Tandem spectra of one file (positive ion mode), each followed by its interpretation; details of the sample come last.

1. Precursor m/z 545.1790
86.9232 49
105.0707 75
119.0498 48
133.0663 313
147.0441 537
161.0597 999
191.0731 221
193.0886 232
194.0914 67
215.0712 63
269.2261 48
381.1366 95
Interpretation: Ion C29H30NaO9+, likely [M+Na]+ of C29H30O9; structure open. RT = 255 s.
Peak assignments: m/z 215.0712 C13H11O3+; m/z 161.0597 C10H9O2+; m/z 147.0441 C9H7O2+; m/z 119.0498 C8H7O+; m/z 105.0707 C8H9+

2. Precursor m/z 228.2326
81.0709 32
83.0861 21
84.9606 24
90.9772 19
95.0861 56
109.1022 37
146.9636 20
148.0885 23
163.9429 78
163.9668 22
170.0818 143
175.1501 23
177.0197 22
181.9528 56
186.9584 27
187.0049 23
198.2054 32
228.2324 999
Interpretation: Ion formula probably C14H30NO+. RT = 256 s

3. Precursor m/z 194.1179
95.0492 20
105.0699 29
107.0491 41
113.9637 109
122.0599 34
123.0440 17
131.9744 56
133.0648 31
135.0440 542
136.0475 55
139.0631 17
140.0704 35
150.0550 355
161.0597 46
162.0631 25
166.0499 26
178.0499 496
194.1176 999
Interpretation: Ion C11H16NO2+, likely [M+H]+ of C11H15NO2; structure open. RT = 256 s.
Peak assignments: m/z 194.1176 C11H16NO2+ (precursor); m/z 150.0550 C8H8NO2+ (loss of C3H8); m/z 140.0704 C7H10NO2+ (loss of C4H6); m/z 135.0440 C8H7O2+ (loss of C3H9N); m/z 133.0648 C9H9O+ (loss of C2H7NO); m/z 122.0599 C7H8NO+ (loss of C4H8O); m/z 107.0491 C7H7O+ (loss of C4H9NO); m/z 105.0699 C8H9+ (loss of C3H7NO2)

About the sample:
Organism or sample type: Zea mays with Bacillus subtilis
Acquired on: Q-Exactive
Preparation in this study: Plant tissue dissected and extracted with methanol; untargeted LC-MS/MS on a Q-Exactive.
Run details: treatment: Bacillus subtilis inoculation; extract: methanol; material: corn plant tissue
Study: Corn-Bacillus Interaction V
Repository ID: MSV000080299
